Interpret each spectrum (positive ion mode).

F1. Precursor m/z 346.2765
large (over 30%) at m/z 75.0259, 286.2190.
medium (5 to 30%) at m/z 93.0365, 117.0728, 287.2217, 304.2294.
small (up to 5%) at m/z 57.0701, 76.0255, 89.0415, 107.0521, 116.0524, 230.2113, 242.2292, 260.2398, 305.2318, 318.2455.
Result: Precursor loses C3H6 to 304.2294. Tentative formulas, best first: C19H40NO2S+, score 0.90. If right, neutral C19H39NO2S, [M+H]+. Assuming C19H40NO2S+: fragment formulas: 304.2294 C16H34NO2S+, 286.2190 C16H32NOS+, 230.2113 C13H28NO2+, 117.0728 C6H13S+, 93.0365 C3H9OS+, 75.0259 C3H7S+. It comes off at 648 s.

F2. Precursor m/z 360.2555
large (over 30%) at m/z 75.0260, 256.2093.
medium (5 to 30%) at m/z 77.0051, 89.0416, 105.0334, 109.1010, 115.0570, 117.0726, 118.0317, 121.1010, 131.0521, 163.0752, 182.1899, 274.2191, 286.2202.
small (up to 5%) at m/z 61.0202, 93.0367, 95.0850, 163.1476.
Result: Tentative formulas, best first: C19H38NO3S+, score 0.87. If right, neutral C19H37NO3S, [M+H]+. Assuming C19H38NO3S+: assigned ions: 286.2202 C16H32NOS+, 274.2191 C15H32NOS+, 256.2093 C15H30NS+, 182.1899 C12H24N+, 163.1476 C12H19+, 163.0752 C10H11O2+, 131.0521 C6H11OS+, 121.1010 C9H13+, 118.0317 C4H8NOS+, 117.0726 C6H13S+, 115.0570 C6H11S+, 109.1010 C8H13+, 105.0334 C7H5O+, 95.0850 C7H11+, 93.0367 C3H9OS+, 89.0416 C4H9S+, 77.0051 C2H5OS+, 75.0260 C3H7S+. It comes off at 649 s.

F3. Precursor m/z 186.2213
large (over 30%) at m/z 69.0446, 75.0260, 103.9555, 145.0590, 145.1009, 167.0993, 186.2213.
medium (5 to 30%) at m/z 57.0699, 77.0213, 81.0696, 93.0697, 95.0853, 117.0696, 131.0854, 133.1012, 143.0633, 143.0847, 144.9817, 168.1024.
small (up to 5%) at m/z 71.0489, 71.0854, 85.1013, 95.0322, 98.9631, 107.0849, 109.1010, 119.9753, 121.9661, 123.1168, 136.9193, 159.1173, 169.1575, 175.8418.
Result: Composition C12H28N+; not identified further. This scan alone may not settle the call. Much of the strong signal is not assigned to this ion. It comes off at 652 s.

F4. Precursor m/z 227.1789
large (over 30%) at m/z 129.0697 [C10H9+], 143.0851 [C11H11+], 157.1011 [C12H13+], 171.1164 [C13H15+], 185.1325 [C14H17+], 186.2213, 227.1791 [precursor].
medium (5 to 30%) at m/z 55.0542 [C4H7+], 69.0698 [C5H9+], 79.0540 [C6H7+], 81.0696 [C6H9+], 91.0539 [C7H7+], 93.0696 [C7H9+], 95.0851 [C7H11+], 98.9612, 99.9689, 100.9564, 101.9645, 105.0697 [C8H9+], 109.1010 [C8H13+], 114.9559, 116.9515, 117.0694 [C9H9+], 117.9798, 119.9749, 121.1012 [C9H13+], 128.0621 [C10H8+•], 131.0853 [C10H11+], 140.0463, 142.0777 [C11H10+•], 143.9589, 145.1018 [C11H13+], 145.9540, 155.0699, 156.0940, 181.0491.
Result: Composition C17H23+; not identified further. This scan alone may not settle the call. (p = 0.98). It comes off at 652 s.

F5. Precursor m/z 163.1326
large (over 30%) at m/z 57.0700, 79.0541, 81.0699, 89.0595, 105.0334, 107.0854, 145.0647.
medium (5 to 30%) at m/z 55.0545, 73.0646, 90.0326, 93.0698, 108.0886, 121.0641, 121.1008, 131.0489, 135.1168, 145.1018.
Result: Likely formula C8H18O3 ([M+H]+, ion C8H19O3+). It comes off at 655 s.

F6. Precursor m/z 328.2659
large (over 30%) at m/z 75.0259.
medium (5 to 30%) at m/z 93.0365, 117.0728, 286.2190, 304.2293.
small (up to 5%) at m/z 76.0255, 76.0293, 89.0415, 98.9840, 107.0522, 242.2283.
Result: Precursor loses C3H6 to 286.2190. Tentative formulas, best first: C19H38NOS+, score 0.56. If right, neutral C19H37NOS, [M+H]+. Assuming C19H38NOS+: fragments: 286.2190 C16H32NOS+, 117.0728 C6H13S+, 93.0365 C3H9OS+, 89.0415 C4H9S+, 75.0259 C3H7S+. It comes off at 655 s.

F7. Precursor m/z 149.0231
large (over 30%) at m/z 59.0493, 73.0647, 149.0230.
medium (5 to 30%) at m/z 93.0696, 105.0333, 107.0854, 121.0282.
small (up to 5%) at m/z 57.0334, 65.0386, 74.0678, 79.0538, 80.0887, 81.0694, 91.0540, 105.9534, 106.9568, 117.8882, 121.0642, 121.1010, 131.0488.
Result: Composition C8H5O3+; not identified further. This scan alone may not settle the call. Much of the strong signal is not assigned to this ion. It comes off at 657 s.

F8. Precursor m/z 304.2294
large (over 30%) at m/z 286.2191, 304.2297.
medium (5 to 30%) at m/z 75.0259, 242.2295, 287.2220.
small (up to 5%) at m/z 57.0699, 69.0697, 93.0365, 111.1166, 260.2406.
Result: Precursor loses H2O to 286.2191. Tentative formulas, best first: C16H34NO2S+, score 0.65. If right, neutral C16H33NO2S, [M+H]+. Assuming C16H34NO2S+: peaks explained: 286.2191 C16H32NOS+, 75.0259 C3H7S+. It comes off at 657 s.

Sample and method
The study covers: Aspergillaceae sp., Meruliaceae sp.
MS platform: Q Exactive Plus
Sample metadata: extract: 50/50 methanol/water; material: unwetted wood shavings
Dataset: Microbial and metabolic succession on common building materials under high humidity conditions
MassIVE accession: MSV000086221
